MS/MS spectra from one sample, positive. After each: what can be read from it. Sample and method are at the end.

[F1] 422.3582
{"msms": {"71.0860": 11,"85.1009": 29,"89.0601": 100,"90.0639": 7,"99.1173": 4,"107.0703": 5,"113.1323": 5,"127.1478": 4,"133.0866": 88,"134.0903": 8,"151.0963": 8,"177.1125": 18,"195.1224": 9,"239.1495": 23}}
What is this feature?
By mass alone: 89.0601 C4H9O2+, 85.1009 C6H13+, 71.0860 C5H11+. Commonly read as 89.0601 (polyethylene glycol unit), though other structures fit. Formula: undetermined. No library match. Retention 444 s.

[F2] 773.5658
{"msms": {"85.1013": [9, "C6H13+"],"87.0441": [8, "C4H7O2+"],"89.0599": [63, "C4H9O2+"],"113.1330": [8, "C8H17+"],"117.0914": [11, "C6H13O2+"],"127.1485": [8, "C9H19+"],"133.0865": [100, "C6H13O3+"],"134.0900": 7,"177.1134": [47, "C8H17O4+"],"183.2120": [16, "C13H27+"],"221.1397": [11, "C10H21O5+"],"227.2395": 7,"315.2911": [8, "C19H39O3+"],"739.4343": 8}}
What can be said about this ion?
Tentative composition C39H81O14+. Another ion of the same compound would help confirm this. Estimated probability 0.74. Retention 445 s.

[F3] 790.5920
{"msms": {"85.1012": [7, "C6H13+"],"89.0598": [50, "C4H9O2+"],"117.0921": [8, "C6H13O2+"],"127.1484": [9, "C9H19+"],"131.0710": [9, "C6H11O3+"],"133.0866": [100, "C6H13O3+"],"177.1130": [55, "C8H17O4+"],"183.2121": [23, "C13H27+"],"221.1389": [15, "C10H21O5+"],"227.2392": 8,"271.2651": [10, "C17H35O2+"],"315.2904": [10, "C19H39O3+"],"773.5660": [18, "C39H81O14+"],"790.5922": [59, "C39H84NO14+ precursor"]}}
Best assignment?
Ion C39H84NO14+, likely [M+NH4]+ of C39H80O14; structure open. Class: Organooxygen compounds. A better scan would help confirm this. Estimated probability 0.85. Retention 446 s.
Structure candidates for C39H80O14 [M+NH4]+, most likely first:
CCCCCCCCCCCCCOCCOCCOCCOCCOCCOCCOCCOCCOCCOCCOCCOCCOCCO: 0.30
CC(C)CCCCCCCCCCOCCOCCOCCOCCOCCOCCOCCOCCOCCOCCOCCOCCOCCO: 0.05
something else: 0.65

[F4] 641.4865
{"msms": {"71.0859": [8, "C5H11+"],"85.1017": [18, "C6H13+"],"87.0445": [6, "C4H7O2+"],"89.0601": [69, "C4H9O2+"],"99.1171": [6, "C7H15+"],"113.1332": [9, "C8H17+"],"117.0912": [8, "C6H13O2+"],"127.1484": [7, "C9H19+"],"133.0866": [100, "C6H13O3+"],"134.0895": 9,"177.1134": [43, "C8H17O4+"],"183.2126": 11,"221.1402": [8, "C10H21O5+"],"340.2207": 6}}
Which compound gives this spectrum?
Tentatively C13-Alcohol-10-ethoxylate, CCCCCCCCCCCCCOCCOCCOCCOCCOCCOCCOCCOCCOCCOCCO or a related isomer (C33H68O11, [M+H]+). Class: Organooxygen compounds. Estimated probability 0.51. Retention 447 s.
Structure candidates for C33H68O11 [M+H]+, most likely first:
C13-Alcohol-10-ethoxylate, CCCCCCCCCCCCCOCCOCCOCCOCCOCCOCCOCCOCCOCCOCCO: 0.34
CC(C)CCCCCCCCCCOCCOCCOCCOCCOCCOCCOCCOCCOCCOCCO: 0.03
something else: 0.63

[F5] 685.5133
{"msms": {"71.0856": [6, "C5H11+"],"85.1018": [11, "C6H13+"],"87.0443": [6, "C4H7O2+"],"89.0602": [59, "C4H9O2+"],"117.0913": [9, "C6H13O2+"],"127.1493": [7, "C9H19+"],"133.0867": [100, "C6H13O3+"],"134.0902": 7,"177.1134": [45, "C8H17O4+"],"183.2129": 14,"221.1393": [9, "C10H21O5+"],"271.2644": [5, "C17H35O2+"],"362.2360": 6,"651.3815": 6}}
Annotation?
Tentatively CCCCCCCCCCCCCOCCOCCOCCOCCOCCOCCOCCOCCOCCOCCOCCO or a related isomer (C35H72O12, [M+H]+). Class: Organooxygen compounds. Estimated probability 0.50. Retention 447 s.
Structure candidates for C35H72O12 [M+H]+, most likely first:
CCCCCCCCCCCCCOCCOCCOCCOCCOCCOCCOCCOCCOCCOCCOCCO: 0.42
CC(C)CCCCCCCCCCOCCOCCOCCOCCOCCOCCOCCOCCOCCOCCOCCO: 0.05
something else: 0.53

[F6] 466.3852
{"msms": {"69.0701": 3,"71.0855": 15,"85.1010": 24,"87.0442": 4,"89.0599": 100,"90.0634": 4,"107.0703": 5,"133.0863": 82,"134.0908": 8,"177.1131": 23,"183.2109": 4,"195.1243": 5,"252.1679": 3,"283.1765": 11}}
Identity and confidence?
By mass alone: 89.0599 C4H9O2+, 85.1010 C6H13+, 71.0855 C5H11+. Commonly read as 89.0599 (polyethylene glycol unit), though other structures fit. Formula: undetermined. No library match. Retention 452 s.

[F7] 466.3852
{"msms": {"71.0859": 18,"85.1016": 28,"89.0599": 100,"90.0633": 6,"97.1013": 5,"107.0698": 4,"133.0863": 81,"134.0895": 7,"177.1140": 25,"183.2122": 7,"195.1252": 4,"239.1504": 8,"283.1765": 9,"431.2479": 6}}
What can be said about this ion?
By mass alone: 89.0599 C4H9O2+, 85.1016 C6H13+, 71.0859 C5H11+. Commonly read as 89.0599 (polyethylene glycol unit), though other structures fit. Formula: undetermined. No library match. Retention 453 s.

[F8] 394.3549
{"msms": {"71.0841": [12, "C5H11+"],"85.1017": [27, "C6H13+"],"89.0595": 100,"133.0867": 82,"134.0911": 7,"148.0582": 7,"151.0969": [31, "C6H15O4+"],"159.1187": 7,"177.1123": 20,"195.1239": [84, "C8H19O5+"],"196.1283": 7,"230.1551": 25,"277.0940": 7,"377.3299": [17, "C21H45O5+"]}}
Best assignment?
Tentatively 2-[2-[2-(2-tridecoxyethoxy)ethoxy]ethoxy]ethanol, CCCCCCCCCCCCCOCCOCCOCCOCCO or a related isomer (C21H44O5, [M+NH4]+). Class: Organooxygen compounds. Estimated probability 0.60. Retention 453 s.
Structure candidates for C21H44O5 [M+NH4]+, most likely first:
2-[2-[2-(2-tridecoxyethoxy)ethoxy]ethoxy]ethanol, CCCCCCCCCCCCCOCCOCCOCCOCCO: 0.60
something else: 0.40

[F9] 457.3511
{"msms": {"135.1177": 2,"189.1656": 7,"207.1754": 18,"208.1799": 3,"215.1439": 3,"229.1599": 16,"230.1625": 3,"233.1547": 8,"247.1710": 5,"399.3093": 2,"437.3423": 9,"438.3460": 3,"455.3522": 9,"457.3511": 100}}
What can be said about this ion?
Tentative composition C24H50NaO6+. Another ion of the same compound would help confirm this. Retention 457 s.

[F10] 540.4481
{"msms": {"71.0858": [8, "C5H11+"],"85.1016": [27, "C6H13+"],"89.0602": 47,"123.1185": 9,"133.0863": 100,"177.1116": 49,"221.1412": 8,"283.1762": [8, "C12H27O7+"],"283.2631": [10, "C18H35O2+"],"327.2029": [44, "C14H31O8+"],"340.3204": 34,"341.3245": 9,"523.4218": [20, "C28H59O8+"],"537.3716": 8}}
Annotation?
Tentatively CCCCCCCCCCCCCCOCCOCCOCCOCCOCCOCCOCCO or a related isomer (C28H58O8, [M+NH4]+). Estimated probability 0.68. Retention 466 s.
Structure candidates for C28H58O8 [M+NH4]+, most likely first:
CCCCCCCCCCCCCCOCCOCCOCCOCCOCCOCCOCCO: 0.68
something else: 0.32

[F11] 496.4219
{"msms": {"71.0852": [16, "C5H11+"],"85.1014": [25, "C6H13+"],"89.0589": 75,"90.0656": 9,"133.0868": 100,"177.1120": 39,"195.1245": [12, "C8H19O5+"],"197.2275": [11, "C14H29+"],"283.1753": [62, "C12H27O7+"],"479.3914": [32, "C26H55O7+"],"493.2952": 9,"493.3438": 14,"494.3418": 11,"494.5696": 40}}
Identity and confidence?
Ion C26H58NO7+, likely [M+NH4]+ of C26H54O7; structure open. A better scan would help confirm this. Estimated probability 0.85. Retention 467 s.
Structure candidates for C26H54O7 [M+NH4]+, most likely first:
3,6,9,12,15,18-Hexaoxadotriacontan-1-ol, CCCCCCCCCCCCCCOCCOCCOCCOCCOCCOCCO: 0.28
CCCCCCCCCCCCC(C)OCCOCCOCCOCCOCCOCCO (in silico): 0.05
something else: 0.67

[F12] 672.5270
{"msms": {"85.1018": [11, "C6H13+"],"89.0597": [60, "C4H9O2+"],"127.1476": [8, "C9H19+"],"133.0859": [100, "C6H13O3+"],"134.0890": 7,"141.1637": [11, "C10H21+"],"177.1125": [41, "C8H17O4+"],"197.2271": [15, "C14H29+"],"221.1401": [16, "C10H21O5+"],"337.1070": 7,"355.2844": [13, "C21H39O4+"],"459.2798": [14, "C20H43O11+"],"655.4981": [24, "C34H71O11+"],"672.5264": [30, "C34H74NO11+ precursor"]}}
Annotation?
Ion C34H74NO11+, likely [M+NH4]+ of C34H70O11; structure open. A better scan would help confirm this. Estimated probability 0.71. Retention 469 s.
Structure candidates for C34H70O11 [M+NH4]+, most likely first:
CCCCCCCCCCCCCCOCCOCCOCCOCCOCCOCCOCCOCCOCCOCCO: 0.25
CCCCCCCCOCCOCCOCCOCCOCCOCCOCCOCCOCCOCCOCCCCCC: 0.10
CCCCCCCOCCOCCOCCOCCOCCOCCOCCOCCOCCOCCOCCCCCCC: 0.03
something else: 0.62

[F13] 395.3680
{"msms": {"81.0689": [26, "C6H9+"],"105.0688": [28, "C8H9+"],"109.1017": [34, "C8H13+"],"119.0854": [33, "C9H11+"],"121.1019": [24, "C9H13+"],"131.0848": [42, "C10H11+"],"133.1022": [58, "C10H13+"],"145.1011": [94, "C11H13+"],"147.1174": [40, "C11H15+"],"157.1012": [24, "C12H13+"],"159.1170": [100, "C12H15+"],"173.1335": [37, "C13H17+"],"213.1664": 24,"395.3676": [80, "C29H47+ precursor"]}}
Identity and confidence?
Tentative composition C29H47+. Class: Steroids and steroid derivatives. Estimated probability 0.88. Retention 470 s.
Structure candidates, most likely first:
Ikshusterol, CCC(CCC(C)C1CCC2C3C(O)C=C4CC(O)CCC4(C)C3CCC12C)C(C)C as [M+H-2H2O]+: 0.19
Stigmast-4-ene-3,6-diol, CCC(CCC(C)C1CCC2C3CC(O)C4=CC(O)CCC4(C)C3CCC12C)C(C)C as [M+H-2H2O]+: 0.04
CCC(CCC(C)C1CCC2C3C=CC4=CC=CCC4(C)C3CCC12C)C(C)C as [M+H]+: 0.04
something else: 0.73

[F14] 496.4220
{"msms": {"71.0861": [10, "C5H11+"],"85.0991": 8,"89.0595": 46,"95.0861": [6, "C7H11+"],"133.0867": 59,"177.1130": 26,"195.1227": [9, "C8H19O5+"],"197.2272": [11, "C14H29+"],"283.1755": [29, "C12H27O7+"],"479.3927": [13, "C26H55O7+"],"493.2680": 7,"493.3300": 100,"494.3339": 57,"494.5671": 22}}
Identity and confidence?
Ion C26H58NO7+, likely [M+NH4]+ of C26H54O7; structure open. A better scan would help confirm this. Estimated probability 0.85. Retention 473 s.
Structure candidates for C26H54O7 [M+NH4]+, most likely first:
3,6,9,12,15,18-Hexaoxadotriacontan-1-ol, CCCCCCCCCCCCCCOCCOCCOCCOCCOCCOCCO: 0.28
CCCCCCCCCCCCC(C)OCCOCCOCCOCCOCCOCCO (in silico): 0.05
something else: 0.67

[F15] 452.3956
{"msms": {"85.1021": [18, "C6H13+"],"89.0588": 91,"95.0861": [27, "C7H11+"],"119.0859": [14, "C9H11+"],"133.0860": 100,"135.1172": [17, "C10H15+"],"159.1159": [15, "C12H15+"],"177.1131": 23,"229.1950": [16, "C17H25+"],"239.1490": [44, "C10H23O6+"],"245.2271": [73, "C18H29+"],"325.2887": 43,"383.3252": 14,"409.3460": 14}}
Annotation?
Tentatively CCCCCCCCCCCCCCOCCOCCOCCOCCOCCO or a related isomer (C24H50O6, [M+NH4]+). Class: Organooxygen compounds. A better scan would help confirm this. Estimated probability 0.69. Retention 475 s.
Structure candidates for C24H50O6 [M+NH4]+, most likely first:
CCCCCCCCCCCCCCOCCOCCOCCOCCOCCO: 0.69
something else: 0.31

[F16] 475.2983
{"msms": {"147.1163": 3,"251.0476": 77,"252.0502": 11,"307.1104": [95, "C16H20O4P+"],"308.1128": 24,"309.1202": 3,"325.1209": 3,"363.1142": 3,"363.1726": [100, "C20H28O4P+"],"364.1763": 21,"419.2361": [10, "C24H36O4P+"],"443.3513": 3,"472.3515": 8,"473.3363": 6}}
What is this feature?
Ion C28H44O4P+, likely [M+H]+ of C28H43O4P; structure open. Class: Organic phosphoric acids and derivatives. Estimated probability 0.89. Retention 491 s.
Structure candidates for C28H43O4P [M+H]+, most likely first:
bis(2,4-ditert-butylphenyl) hydrogen phosphate, CC(C)(C)c1ccc(OP(=O)(O)Oc2ccc(C(C)(C)C)cc2C(C)(C)C)c(C(C)(C)C)c1: 0.30
bis(2,6-ditert-butylphenyl) hydrogen phosphate, CC(C)(C)c1cccc(C(C)(C)C)c1OP(=O)(O)Oc1c(C(C)(C)C)cccc1C(C)(C)C: 0.07
CC(C)(C)CC(C)(C)c1ccc(OP(=O)(O)Oc2ccc(C(C)(C)CC(C)(C)C)cc2)cc1: 0.04
bis(3,5-ditert-butylphenyl) hydrogen phosphate, CC(C)(C)c1cc(OP(=O)(O)Oc2cc(C(C)(C)C)cc(C(C)(C)C)c2)cc(C(C)(C)C)c1: 0.03
something else: 0.56

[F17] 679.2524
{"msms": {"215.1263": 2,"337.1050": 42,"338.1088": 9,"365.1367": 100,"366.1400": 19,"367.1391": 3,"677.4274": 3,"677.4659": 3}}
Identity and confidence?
Formula candidates: C40H39O10+ 0.15. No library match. Retention 493 s.

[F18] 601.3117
{"msms": {"179.0684": [14, "C8H12NaO3+"],"259.0344": 16,"315.0975": 40,"316.0999": 5,"443.1818": [4, "C19H33NaO8P+"],"471.1752": [10, "C20H33NaO9P+"],"499.2429": 11,"501.2572": 5,"527.2384": [16, "C24H41NaO9P+"],"528.2430": 5,"545.2492": [15, "C24H43NaO10P+"],"546.2547": 4,"599.4164": 8,"601.3118": [100, "C28H51NaO10P+ precursor"]}}
Annotation?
Ion C28H51NaO10P+, likely [M+Na]+ of C28H51O10P; structure open. Estimated probability 0.85. Retention 494 s.

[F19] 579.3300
{"msms": {"152.9949": [7, "C3H6O5P+"],"162.9789": [8, "C4H4O5P+"],"180.9902": [44, "C4H6O6P+"],"199.0005": [9, "C4H8O7P+"],"216.9905": [6, "C7H6O6P+"],"219.0064": 9,"235.0009": 35,"237.0529": 10,"244.9840": [16, "C8H6O7P+"],"262.9958": 100,"263.9984": 10,"319.0596": 14,"393.1307": [5, "C16H26O9P+"],"449.1935": [8, "C20H34O9P+"]}}
Identity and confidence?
Tentative composition C28H52O10P+. Estimated probability 0.67. Retention 494 s.

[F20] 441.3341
{"msms": {"135.1181": [7, "C10H15+"],"149.1323": [8, "C11H17+"],"217.1571": [7, "C15H21O+"],"285.1849": [13, "C19H25O2+"],"340.2785": 10,"341.2839": [8, "C24H37O+"],"353.2826": [9, "C25H37O+"],"381.2798": [8, "C26H37O2+"],"423.3267": [100, "C29H43O2+"],"424.3291": 30,"425.3309": 9,"438.4966": 8,"439.3210": 10,"439.5104": 7}}
Best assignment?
Ion C29H45O3+, likely [M+H]+ of C29H44O3; structure open. A better scan would help confirm this. Estimated probability 0.79. Retention 495 s.

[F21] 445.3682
{"msms": {"109.1006": [14, "C8H13+"],"119.0860": [11, "C9H11+"],"123.1166": [12, "C9H15+"],"135.0786": 13,"149.1346": 17,"173.0970": [14, "C12H13O+"],"175.1129": [26, "C12H15O+"],"191.1076": [20, "C12H15O2+"],"287.2003": [23, "C19H27O2+"],"409.3400": 21,"427.3568": [40, "C29H47O2+"],"428.3604": 15,"442.3258": 13,"443.3315": 100}}
What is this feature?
Ion C29H49O3+, likely [M+H]+ of C29H48O3; structure open. Class: Steroids and steroid derivatives. Estimated probability 0.76. Retention 501 s.

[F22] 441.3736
{"msms": {"95.0849": [38, "C7H11+"],"109.1013": [75, "C8H13+"],"119.0855": [44, "C9H11+"],"121.0997": [58, "C9H13+"],"123.1159": [40, "C9H15+"],"135.1165": [48, "C10H15+"],"147.1174": [43, "C11H15+"],"149.1335": [47, "C11H17+"],"161.1324": [45, "C12H17+"],"175.1475": [51, "C13H19+"],"187.1478": [42, "C14H19+"],"405.3541": [66, "C30H45+"],"423.3641": [52, "C30H47O+"],"439.3190": 100}}
Annotation?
The ion is C30H49O2+. A better scan would help confirm this. Estimated probability 0.95. Retention 504 s.
Structure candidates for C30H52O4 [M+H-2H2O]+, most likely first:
Protopanaxatriol, CC(C)=CCCC(C)(O)C1CCC2(C)C1C(O)CC1C3(C)CCC(O)C(C)(C)C3C(O)CC12C: 0.30
something else: 0.70

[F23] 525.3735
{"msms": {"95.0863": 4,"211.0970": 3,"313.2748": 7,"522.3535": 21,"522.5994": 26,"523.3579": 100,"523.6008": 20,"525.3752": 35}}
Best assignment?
Ion C28H54NaO7+, likely [M+Na]+ of C28H54O7; structure open. Retention 517 s.

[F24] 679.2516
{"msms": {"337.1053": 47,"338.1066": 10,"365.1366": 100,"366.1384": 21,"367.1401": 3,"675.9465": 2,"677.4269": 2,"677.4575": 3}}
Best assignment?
Formula candidates: C40H39O10+ 0.18. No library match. Retention 526 s.

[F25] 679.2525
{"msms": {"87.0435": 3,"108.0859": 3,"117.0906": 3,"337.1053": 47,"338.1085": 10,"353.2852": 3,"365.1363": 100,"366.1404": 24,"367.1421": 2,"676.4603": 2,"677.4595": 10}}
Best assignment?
Formula candidates: C40H39O10+ 0.14. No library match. Retention 542 s.

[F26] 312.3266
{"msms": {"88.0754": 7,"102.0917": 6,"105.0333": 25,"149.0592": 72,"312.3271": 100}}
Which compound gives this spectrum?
The ion is C20H42NO+. Retention 550 s.

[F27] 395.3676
{"msms": {"81.0700": [26, "C6H9+"],"95.0851": [30, "C7H11+"],"105.0694": [26, "C8H9+"],"107.0848": [24, "C8H11+"],"109.1009": [29, "C8H13+"],"119.0851": [22, "C9H11+"],"131.0850": [34, "C10H11+"],"133.1008": [52, "C10H13+"],"145.1011": [100, "C11H13+"],"147.1172": [51, "C11H15+"],"157.1012": [24, "C12H13+"],"159.1170": [99, "C12H15+"],"173.1327": [31, "C13H17+"],"395.3677": [71, "C29H47+ precursor"]}}
Which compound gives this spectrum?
Tentative composition C29H47+. Class: Steroids and steroid derivatives. Estimated probability 0.88. Retention 556 s.
Structure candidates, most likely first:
Ikshusterol, CCC(CCC(C)C1CCC2C3C(O)C=C4CC(O)CCC4(C)C3CCC12C)C(C)C as [M+H-2H2O]+: 0.19
Stigmast-4-ene-3,6-diol, CCC(CCC(C)C1CCC2C3CC(O)C4=CC(O)CCC4(C)C3CCC12C)C(C)C as [M+H-2H2O]+: 0.04
CCC(CCC(C)C1CCC2C3C=CC4=CC=CCC4(C)C3CCC12C)C(C)C as [M+H]+: 0.04
something else: 0.73

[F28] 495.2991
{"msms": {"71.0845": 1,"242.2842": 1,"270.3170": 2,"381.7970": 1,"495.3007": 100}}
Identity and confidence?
The ion is C29H45NaO3P+. Another ion of the same compound would help confirm this. Retention 559 s.

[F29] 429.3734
{"msms": {"81.0706": [6, "C6H9+"],"95.0857": [9, "C7H11+"],"107.0849": [6, "C8H11+"],"109.1007": [6, "C8H13+"],"145.1019": [6, "C11H13+"],"147.1171": [5, "C11H15+"],"157.1008": [7, "C12H13+"],"159.1172": [10, "C12H15+"],"163.1130": [6, "C11H15O+"],"175.1124": [16, "C12H15O+"],"393.3521": [9, "C29H45+"],"411.3636": [24, "C29H47O+"],"412.3660": 8,"429.3729": [100, "C29H49O2+ precursor"]}}
Which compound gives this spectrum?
Tentatively CCC(CCC(C)C1CCC2C3C(=O)C=C4CC(O)CCC4(C)C3CCC12C)C(C)C or a related isomer (C29H48O2, [M+H]+). Class: Steroids and steroid derivatives. Estimated probability 0.51. Retention 566 s.
Structure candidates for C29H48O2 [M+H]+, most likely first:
CCC(CCC(C)C1CCC2C3C(=O)C=C4CC(O)CCC4(C)C3CCC12C)C(C)C: 0.24
6alpha-hydroxystigmast-4-en-3-one, CCC(CCC(C)C1CCC2C3CC(O)C4=CC(=O)CCC4(C)C3CCC12C)C(C)C: 0.10
CCC(CCC(C)C1CCC2C3C(C=O)=C4CC(O)CCC4(C)C3CCC12C)C(C)C: 0.05
something else: 0.61

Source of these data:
Organism: Homo sapiens
Instrument: maXis
Preparation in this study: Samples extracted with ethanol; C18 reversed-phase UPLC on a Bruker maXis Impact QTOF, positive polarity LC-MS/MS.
Method: C18 RP-UPLC maXis Impact positive mode
Clinical group: healthy late preterm infant
Material: oral cavity swab
Keywords: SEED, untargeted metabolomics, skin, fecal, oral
